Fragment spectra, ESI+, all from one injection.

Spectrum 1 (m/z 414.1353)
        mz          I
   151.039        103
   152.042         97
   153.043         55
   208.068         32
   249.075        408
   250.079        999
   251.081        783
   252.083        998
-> Formula candidates: C22H21FNO6+ (score 0.61, explains 94%). If C22H21FNO6+: main product ions: 252.083 C16H11FNO+, 249.075 C13H13O5+, 151.039 C8H7O3+. Precursor loses C6H10O5 to 252.083. Elutes at 271 s.

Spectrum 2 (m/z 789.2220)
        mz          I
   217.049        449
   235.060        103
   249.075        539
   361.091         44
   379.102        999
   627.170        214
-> Tentative composition C37H41O19+. A better scan would help confirm this. Elutes at 273 s.
Peak assignments: 217.049 = C12H9O4+; 235.060 = C12H11O5+; 249.075 = C13H13O5+; 361.091 = C18H17O8+; 379.102 = C18H19O9+; 627.170 = C31H31O14+

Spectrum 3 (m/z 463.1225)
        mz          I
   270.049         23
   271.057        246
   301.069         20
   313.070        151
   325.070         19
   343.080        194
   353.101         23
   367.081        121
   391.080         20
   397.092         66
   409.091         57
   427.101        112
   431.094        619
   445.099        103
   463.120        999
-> Formula candidates: C20H24NaO11+ (score 0.09, explains 86%). Precursor loses 2 H2O to 427.101. Elutes at 275 s.

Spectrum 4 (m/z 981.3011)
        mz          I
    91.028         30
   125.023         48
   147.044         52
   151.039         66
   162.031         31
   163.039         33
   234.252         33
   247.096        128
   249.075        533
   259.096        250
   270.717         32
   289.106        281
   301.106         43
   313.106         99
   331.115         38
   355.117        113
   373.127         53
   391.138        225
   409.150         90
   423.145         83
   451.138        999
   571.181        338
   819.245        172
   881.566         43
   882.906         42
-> Tentative composition C48H53O22+. Elutes at 283 s.
Peak assignments: 125.023 = C6H5O3+; 147.044 = C9H7O2+; 151.039 = C8H7O3+; 247.096 = C14H15O4+; 249.075 = C13H13O5+; 259.096 = C15H15O4+; 301.106 = C17H17O5+; 355.117 = C20H19O6+; 373.127 = C20H21O7+; 391.138 = C20H23O8+; 409.150 = C20H25O9+; 423.145 = C24H23O7+; 451.138 = C25H23O8+; 571.181 = C29H31O12+

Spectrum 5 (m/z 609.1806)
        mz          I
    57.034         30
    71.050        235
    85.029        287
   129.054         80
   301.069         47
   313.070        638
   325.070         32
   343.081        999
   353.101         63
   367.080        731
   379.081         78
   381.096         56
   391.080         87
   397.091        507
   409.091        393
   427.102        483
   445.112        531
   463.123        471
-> [M+H]+ of C28H32O15; a weak lead is COc1cc(-c2cc(=O)c3c(O)c(C4OC(CO)C(O)C(O)C4OC4OC(C)C(O)C(O)C4O)c(O)cc3o2)ccc1O or something close to it. Class: Flavonoids. Elutes at 262 s.
Candidates for C28H32O15 [M+H]+, with the chance of each: COc1cc(-c2cc(=O)c3c(O)c(C4OC(CO)C(O)C(O)C4OC4OC(C)C(O)C(O)C4O)c(O)cc3o2)ccc1O 8%; COc1ccc(-c2cc(=O)c3c(O)c(C4OC(CO)C(O)C(O)C4OC4OC(C)C(O)C(O)C4O)c(O)cc3o2)cc1O (in silico) 5%; COc1cc2oc(-c3ccc(O)c(O)c3)cc(=O)c2c(O)c1C1OC(CO)C(O)C(O)C1OC1OC(C)C(O)C(O)C1O 3%; something else 84%
Peak assignments: 71.050 = C4H7O+; 85.029 = C4H5O2+; 129.054 = C6H9O3+; 301.069 = C16H13O6+; 313.070 = C17H13O6+; 343.081 = C18H15O7+; 353.101 = C20H17O6+; 367.080 = C20H15O7+; 381.096 = C21H17O7+; 397.091 = C21H17O8+; 427.102 = C22H19O9+; 445.112 = C22H21O10+; 463.123 = C22H23O11+

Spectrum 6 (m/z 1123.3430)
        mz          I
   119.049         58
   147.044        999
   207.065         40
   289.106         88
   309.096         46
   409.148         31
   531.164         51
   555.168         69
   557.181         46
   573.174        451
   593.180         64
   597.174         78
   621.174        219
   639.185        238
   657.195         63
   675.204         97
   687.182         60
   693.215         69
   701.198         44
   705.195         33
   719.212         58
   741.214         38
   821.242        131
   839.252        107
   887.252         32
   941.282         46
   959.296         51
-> Tentative composition C53H59N2O25+. Another ion of the same compound would help confirm this. Elutes at 281 s.
Peak assignments: 119.049 = C8H7O+; 147.044 = C9H7O2+; 207.065 = C11H11O4+; 289.106 = C16H17O5+; 309.096 = C15H17O7+; 675.204 = C31H35N2O15+

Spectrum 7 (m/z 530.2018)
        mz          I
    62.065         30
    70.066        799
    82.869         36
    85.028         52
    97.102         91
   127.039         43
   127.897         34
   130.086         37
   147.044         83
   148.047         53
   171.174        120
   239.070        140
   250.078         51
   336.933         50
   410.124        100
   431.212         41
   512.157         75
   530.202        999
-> C27H32NO10+; most likely C27H31NO10 as [M+H]+. No structure assigned. A better scan would help confirm this. Elutes at 273 s.
Peak assignments: 70.066 = C4H8N+; 85.028 = C4H5O2+; 97.102 = C7H13+; 127.039 = C6H7O3+; 130.086 = C6H12NO2+; 147.044 = C9H7O2+; 171.174 = C11H23O+; 239.070 = C15H11O3+; 410.124 = C22H20NO7+; 530.202 = C27H32NO10+ precursor

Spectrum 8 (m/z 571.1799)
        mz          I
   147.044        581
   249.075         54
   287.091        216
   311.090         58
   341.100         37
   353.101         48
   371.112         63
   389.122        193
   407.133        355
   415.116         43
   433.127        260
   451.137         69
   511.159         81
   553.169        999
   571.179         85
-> Formula candidates: C27H32NaO12+ (score 0.57, explains 100%). The first would be C27H32O12 as [M+Na]+. If C27H32NaO12+: fragment formulas: 553.169 C27H30NaO11+, 451.137 C23H24NaO8+, 415.116 C25H19O6+, 311.090 C16H16NaO5+, 249.075 C13H13O5+, 147.044 C9H7O2+. Precursor loses H2O to 553.169. Elutes at 272 s.

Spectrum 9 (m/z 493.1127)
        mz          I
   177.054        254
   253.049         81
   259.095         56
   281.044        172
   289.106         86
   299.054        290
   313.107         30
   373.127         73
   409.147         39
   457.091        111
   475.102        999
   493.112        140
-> C26H21O10+; most likely C26H20O10 as [M+H]+. No structure assigned. Elutes at 274 s.
Peak assignments: 177.054 = C10H9O3+; 253.049 = C15H9O4+; 281.044 = C16H9O5+; 299.054 = C16H11O6+; 457.091 = C26H17O8+ (2 H2O lost); 475.102 = C26H19O9+ (H2O lost); 493.112 = C26H21O10+ precursor

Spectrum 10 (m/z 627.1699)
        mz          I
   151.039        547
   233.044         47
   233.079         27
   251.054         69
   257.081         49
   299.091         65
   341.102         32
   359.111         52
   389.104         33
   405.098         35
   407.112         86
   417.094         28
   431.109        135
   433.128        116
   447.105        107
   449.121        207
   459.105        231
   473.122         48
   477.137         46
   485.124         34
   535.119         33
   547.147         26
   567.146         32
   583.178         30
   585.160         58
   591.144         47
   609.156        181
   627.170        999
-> Formula candidates: C29H32NaO14+ (score 0.59, explains 96%). The first would be C29H32O14 as [M+Na]+. If C29H32NaO14+: fragments: 609.156 C29H30NaO13+, 583.178 C28H32NaO12+, 567.146 C27H28NaO12+, 547.147 C26H27O13+, 535.119 C26H24NaO11+, 477.137 C21H26NaO11+, 459.105 C24H20NaO8+, 447.105 C23H20NaO8+, 431.109 C23H20NaO7+, 417.094 C22H18NaO7+, 405.098 C23H17O7+, 389.104 C23H17O6+, 257.081 C15H13O4+, 233.079 C11H14NaO4+, 233.044 C12H9O5+, 151.039 C8H7O3+. Precursor loses C2H2O to 585.160, C6H12O6 to 447.105. Elutes at 264 s.

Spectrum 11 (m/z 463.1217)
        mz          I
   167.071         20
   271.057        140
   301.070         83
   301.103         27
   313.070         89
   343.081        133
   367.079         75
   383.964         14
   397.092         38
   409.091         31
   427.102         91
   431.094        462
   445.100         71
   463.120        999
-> Formula candidates: C20H24NaO11+ (score 0.68, explains 77%). The first would be C20H24O11 as [M+Na]+. If C20H24NaO11+: assigned ions: 431.094 C19H20NaO10+, 301.070 C16H13O6+, 271.057 C13H12NaO5+, 167.071 C9H11O3+. Precursor loses 2 H2O to 427.102, C6H10O5 to 301.070. Elutes at 276 s.

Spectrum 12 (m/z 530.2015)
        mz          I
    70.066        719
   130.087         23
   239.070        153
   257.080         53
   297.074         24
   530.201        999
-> C27H32NO10+; most likely C27H31NO10 as [M+H]+. No structure assigned. Elutes at 267 s.
Peak assignments: 70.066 = C4H8N+; 239.070 = C15H11O3+; 257.080 = C15H13O4+; 530.201 = C27H32NO10+ precursor

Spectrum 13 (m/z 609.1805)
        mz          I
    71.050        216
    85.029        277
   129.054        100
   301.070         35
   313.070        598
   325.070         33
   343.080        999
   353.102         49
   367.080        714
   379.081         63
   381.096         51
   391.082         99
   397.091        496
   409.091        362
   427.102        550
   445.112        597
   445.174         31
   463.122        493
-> [M+H]+ of C28H32O15; a weak lead is COc1cc(-c2cc(=O)c3c(O)c(C4OC(CO)C(O)C(O)C4OC4OC(C)C(O)C(O)C4O)c(O)cc3o2)ccc1O or something close to it. Class: Flavonoids. Elutes at 263 s.
Candidates for C28H32O15 [M+H]+, with the chance of each: COc1cc(-c2cc(=O)c3c(O)c(C4OC(CO)C(O)C(O)C4OC4OC(C)C(O)C(O)C4O)c(O)cc3o2)ccc1O 8%; COc1ccc(-c2cc(=O)c3c(O)c(C4OC(CO)C(O)C(O)C4OC4OC(C)C(O)C(O)C4O)c(O)cc3o2)cc1O (in silico) 5%; COc1cc2oc(-c3ccc(O)c(O)c3)cc(=O)c2c(O)c1C1OC(CO)C(O)C(O)C1OC1OC(C)C(O)C(O)C1O 3%; something else 84%
Peak assignments: 71.050 = C4H7O+; 85.029 = C4H5O2+; 129.054 = C6H9O3+; 313.070 = C17H13O6+; 343.080 = C18H15O7+; 353.102 = C20H17O6+; 367.080 = C20H15O7+; 381.096 = C21H17O7+; 397.091 = C21H17O8+; 427.102 = C22H19O9+; 445.112 = C22H21O10+; 463.122 = C22H23O11+

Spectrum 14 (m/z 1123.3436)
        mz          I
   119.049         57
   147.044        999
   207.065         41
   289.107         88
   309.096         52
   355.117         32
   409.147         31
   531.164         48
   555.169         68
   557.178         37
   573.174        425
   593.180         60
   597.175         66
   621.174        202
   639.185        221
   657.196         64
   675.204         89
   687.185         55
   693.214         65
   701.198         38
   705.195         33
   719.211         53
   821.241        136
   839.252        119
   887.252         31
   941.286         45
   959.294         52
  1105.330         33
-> Tentative composition C53H59N2O25+. Another ion of the same compound would help confirm this. Elutes at 280 s.
Peak assignments: 119.049 = C8H7O+; 147.044 = C9H7O2+; 207.065 = C11H11O4+; 289.107 = C16H17O5+; 309.096 = C15H17O7+; 675.204 = C31H35N2O15+; 693.214 = C31H37N2O16+

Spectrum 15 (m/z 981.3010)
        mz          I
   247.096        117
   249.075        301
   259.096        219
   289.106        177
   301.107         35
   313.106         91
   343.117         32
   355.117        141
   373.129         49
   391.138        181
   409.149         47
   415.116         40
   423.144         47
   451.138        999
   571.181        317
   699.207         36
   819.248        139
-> Tentative composition C48H53O22+. Elutes at 282 s.
Peak assignments: 247.096 = C14H15O4+; 249.075 = C13H13O5+; 259.096 = C15H15O4+; 289.106 = C16H17O5+; 313.106 = C18H17O5+; 355.117 = C20H19O6+; 373.129 = C20H21O7+; 391.138 = C20H23O8+; 409.149 = C20H25O9+; 415.116 = C25H19O6+; 423.144 = C24H23O7+; 451.138 = C25H23O8+; 571.181 = C29H31O12+; 819.248 = C42H43O17+

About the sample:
Source: Aloe camperi
Acquired on: Orbitrap Fusion
Study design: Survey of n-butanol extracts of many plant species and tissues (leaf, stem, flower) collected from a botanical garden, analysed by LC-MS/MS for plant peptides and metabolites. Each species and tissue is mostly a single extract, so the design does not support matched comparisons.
Setting: botanical garden, adult live plants
Material: stem
Dataset: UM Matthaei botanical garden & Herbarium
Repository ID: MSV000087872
